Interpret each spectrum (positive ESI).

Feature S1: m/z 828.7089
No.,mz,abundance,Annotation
1,828.7064,999,precursor
2,821.6642,330,
3,573.4847,75,C37H65O4+
4,811.6762,69,C52H91O6+ (loss of NH3)
5,599.5042,62,C39H67O4+
6,507.4401,58,C32H59O4+
7,531.4421,57,C34H59O4+
8,810.7686,53,
9,541.4208,52,C35H57O4+
10,533.4559,39,C34H61O4+
Ion formula probably C52H94NO6+. Estimated probability 0.85. Observed at 581 s.

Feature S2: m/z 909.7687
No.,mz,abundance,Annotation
1,824.6832,999,C53H92O6+•
2,849.7086,125,C54H93N2O5+ (loss of C3H8O)
3,835.6948,84,C53H91N2O5+ (loss of C4H10O)
4,431.0850,81,
5,835.6674,65,
6,808.7129,59,C53H94NO4+
7,623.5013,52,
8,892.7462,49,
9,649.5090,46,C38H69N2O6+
10,287.2351,45,C20H31O+
Ion formula probably C57H101N2O6+. Another ion of the same compound would help confirm this. Estimated probability 0.63. Observed at 593 s.

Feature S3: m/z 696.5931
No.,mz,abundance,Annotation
1,369.3507,999,C27H45+
2,678.6755,798,
3,581.5428,183,
4,674.6464,180,
5,660.6675,164,
6,311.2954,153,C20H39O2+
7,423.3489,141,C29H45NO+•
8,397.3310,134,C24H45O4+
9,310.3106,121,C20H40NO+
10,409.3311,115,C25H45O4+
Ion formula probably C45H78NO4+. The call may need more than this one scan. Estimated probability 0.55. Observed at 544 s.

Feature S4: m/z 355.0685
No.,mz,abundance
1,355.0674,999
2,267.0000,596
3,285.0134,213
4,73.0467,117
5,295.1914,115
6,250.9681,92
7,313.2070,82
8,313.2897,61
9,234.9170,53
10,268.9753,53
Reads as siloxane background ion. Estimated probability 0.95. Observed at 671 s.

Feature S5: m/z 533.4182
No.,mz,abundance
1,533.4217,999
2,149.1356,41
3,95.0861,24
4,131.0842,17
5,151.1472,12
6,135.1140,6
Fragments with one fitting formula: 151.1472 C11H19+, 95.0861 C7H11+. No confident formula. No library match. Observed at 541 s.

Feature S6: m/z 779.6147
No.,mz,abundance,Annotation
1,779.6165,999,precursor
2,744.6282,324,
3,573.4897,101,C37H65O4+
4,762.6331,89,
5,492.3408,80,
6,493.4268,79,C31H57O4+
7,579.4984,56,
8,221.0496,54,
9,607.5251,53,
10,474.3265,50,
Ion formula probably C48H84NaO6+. Observed at 575 s.

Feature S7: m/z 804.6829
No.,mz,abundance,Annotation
1,804.6865,999,precursor
2,184.0728,187,C5H15NO4P+
3,621.4845,76,C34H70O7P+
4,745.4813,60,
5,414.2665,21,
6,673.6245,13,C41H86O4P+
7,146.9796,10,
8,185.0757,10,
9,744.4584,10,
10,786.6716,9,C46H93NO6P+ (loss of H2O)
C46H95NO7P+; most likely C46H94NO7P as [M+H]+. No structure assigned. Estimated probability 0.86. Observed at 534 s.

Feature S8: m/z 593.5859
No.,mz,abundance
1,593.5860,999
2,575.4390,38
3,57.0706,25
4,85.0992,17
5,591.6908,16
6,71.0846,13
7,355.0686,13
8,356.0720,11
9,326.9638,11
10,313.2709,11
Fragments with one fitting formula: 71.0846 C5H11+, 57.0706 C4H9+. No confident formula. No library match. Observed at 688 s.

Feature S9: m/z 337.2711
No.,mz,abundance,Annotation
1,337.2720,999,precursor
2,277.2153,566,C18H29O2+ (loss of C3H8O)
3,135.1175,125,C10H15+
4,59.0625,119,
5,295.2279,91,C18H31O3+ (loss of C3H6)
6,93.0686,84,C7H9+
7,91.0547,81,C7H7+
8,179.1406,80,
9,161.1328,78,C12H17+
10,81.0710,66,
Likely the lipid FA 21:3;O (C21H36O3, [M+H]+). Estimated probability 0.77. Observed at 569 s.

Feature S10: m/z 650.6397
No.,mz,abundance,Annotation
1,632.6315,999,C42H82NO2+ (loss of H2O)
2,650.6441,684,precursor
3,264.2687,328,C18H34N+
4,614.6288,103,
5,265.2722,98,
6,266.2794,57,
7,282.2768,37,
8,284.2967,33,
9,630.6166,25,
10,252.2683,24,
Tentatively the lipid Cer 42:1;O2 (C42H83NO3, [M+H]+). Estimated probability 0.54. Observed at 505 s.

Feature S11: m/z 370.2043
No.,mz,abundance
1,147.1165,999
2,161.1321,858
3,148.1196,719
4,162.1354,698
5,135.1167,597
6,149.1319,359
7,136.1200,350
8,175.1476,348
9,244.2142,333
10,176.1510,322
Fragments with one fitting formula: 161.1321 C12H17+, 149.1319 C11H17+, 147.1165 C11H15+, 135.1167 C10H15+. No confident formula. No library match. Observed at 656 s.

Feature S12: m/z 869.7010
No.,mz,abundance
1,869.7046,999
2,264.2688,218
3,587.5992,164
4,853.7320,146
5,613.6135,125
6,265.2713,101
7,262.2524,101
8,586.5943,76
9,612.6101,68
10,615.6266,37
Ion formula probably C53H98KO6+. Another ion of the same compound would help confirm this. Observed at 624 s.

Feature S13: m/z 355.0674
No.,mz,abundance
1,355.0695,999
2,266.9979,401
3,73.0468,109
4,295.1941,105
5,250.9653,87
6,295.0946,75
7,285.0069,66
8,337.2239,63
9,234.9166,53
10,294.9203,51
Reads as siloxane background ion. A better scan would help confirm this. Estimated probability 0.87. Observed at 697 s.

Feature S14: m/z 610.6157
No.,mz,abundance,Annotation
1,610.6119,999,precursor
2,592.6040,511,C39H78NO2+ (loss of H2O)
3,264.2673,284,C18H34N+
4,265.2722,229,
5,605.5474,86,
6,369.3550,85,
7,355.0682,73,
8,593.5562,68,
9,575.5051,67,
10,256.2635,63,C16H34NO+
Likely the lipid Cer 39:0;O2 (C39H79NO3, [M+H]+). Estimated probability 0.76. Observed at 508 s.

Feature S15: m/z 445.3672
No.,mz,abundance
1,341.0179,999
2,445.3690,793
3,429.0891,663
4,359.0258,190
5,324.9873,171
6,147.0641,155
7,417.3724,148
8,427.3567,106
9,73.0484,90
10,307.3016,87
Reads as siloxane background ion. Estimated probability 0.95. Observed at 548 s.

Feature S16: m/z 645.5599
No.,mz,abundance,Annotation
1,645.5623,999,precursor
2,369.3495,255,C27H45+
3,367.3455,49,
4,525.8979,47,
5,277.2139,41,C18H29O2+
6,383.3164,40,
7,628.6257,26,
8,95.0937,20,
9,243.2097,20,C18H27+
10,161.1297,20,
Likely the lipid CE 18:4 (C45H72O2, [M+H]+). Estimated probability 0.76. Observed at 547 s.

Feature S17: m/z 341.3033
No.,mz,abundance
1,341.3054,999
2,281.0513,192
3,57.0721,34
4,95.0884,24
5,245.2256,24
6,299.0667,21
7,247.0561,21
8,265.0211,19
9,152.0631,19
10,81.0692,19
Reads as siloxane background ion. A better scan would help confirm this. Estimated probability 0.93. Observed at 651 s.

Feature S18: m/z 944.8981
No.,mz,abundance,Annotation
1,647.6324,999,C43H83O3+
2,645.6179,954,C43H81O3+
3,671.6324,277,C45H83O3+
4,927.8792,260,
5,601.5189,190,
6,673.6511,76,C45H85O3+
7,575.5032,66,C37H67O4+
8,573.4887,61,
9,941.8156,47,
10,659.5980,46,C43H79O4+
Ion formula probably C61H118NO5+. Observed at 691 s.

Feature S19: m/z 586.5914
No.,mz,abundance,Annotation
1,586.5928,999,precursor
2,264.2685,574,C18H34N+
3,236.2364,463,C16H30N+
4,250.2527,54,C17H32N+
5,551.4930,20,
6,369.3539,18,
7,82.0645,16,
8,313.2736,15,
9,200.1567,10,
10,340.3557,6,
C40H76NO+; most likely C40H79NO3 as [M+H-2H2O]+. No structure assigned. Likely class: Sphingolipids. Estimated probability 0.84. Observed at 510 s.

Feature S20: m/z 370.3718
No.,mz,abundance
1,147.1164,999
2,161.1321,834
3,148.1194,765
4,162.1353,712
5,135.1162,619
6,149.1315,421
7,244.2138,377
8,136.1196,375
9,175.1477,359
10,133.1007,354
Fragments with one fitting formula: 161.1321 C12H17+, 149.1315 C11H17+, 147.1164 C11H15+, 135.1162 C10H15+, 133.1007 C10H13+. No confident formula. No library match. Observed at 635 s.

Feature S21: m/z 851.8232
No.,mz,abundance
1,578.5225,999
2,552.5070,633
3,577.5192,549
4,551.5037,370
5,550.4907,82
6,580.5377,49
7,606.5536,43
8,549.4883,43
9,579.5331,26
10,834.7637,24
Ion formula probably C54H108NO5+. Observed at 636 s.

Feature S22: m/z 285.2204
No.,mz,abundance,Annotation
1,285.2218,999,precursor
2,267.2099,280,C20H27+ (loss of H2O)
3,131.0847,209,C10H11+
4,129.0697,143,C10H9+
5,141.0680,136,
6,201.1634,97,C15H21+ (loss of C5H8O)
7,117.0681,96,
8,173.1300,82,
9,201.1274,74,C14H17O+ (loss of C6H12)
10,145.0988,70,
Ion formula probably C20H29O+. Estimated probability 0.80. Observed at 553 s.

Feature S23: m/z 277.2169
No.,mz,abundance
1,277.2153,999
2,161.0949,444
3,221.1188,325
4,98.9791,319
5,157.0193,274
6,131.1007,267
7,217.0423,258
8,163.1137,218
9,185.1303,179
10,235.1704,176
Ion formula probably C18H29O2+. Some main peaks are unassigned, so the spectrum may be mixed. Observed at 512 s.

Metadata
Run type: pooled QC
Method: QTOF positive mode
Data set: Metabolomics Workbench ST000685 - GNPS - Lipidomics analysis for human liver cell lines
